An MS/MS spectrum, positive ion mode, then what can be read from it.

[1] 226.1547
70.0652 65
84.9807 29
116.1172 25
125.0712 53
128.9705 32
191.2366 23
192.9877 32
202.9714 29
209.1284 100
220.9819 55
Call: Likely formula C11H19N3O2 ([M+H]+, ion C11H20N3O2+). (p = 0.71) The spectrum may be mixed. It comes off at 16.8 min. Collision energy 50.
Peak assignments: 70.0652 C4H8N+ | 116.1172 C5H14N3+ | 125.0712 C6H9N2O+ | 209.1284 C11H17N2O2+ loss of NH3

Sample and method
Acquired on: Thermo Orbitrap Exploris 240
Run type: pooled QC
This injection: material: Bacterial cells
Dataset: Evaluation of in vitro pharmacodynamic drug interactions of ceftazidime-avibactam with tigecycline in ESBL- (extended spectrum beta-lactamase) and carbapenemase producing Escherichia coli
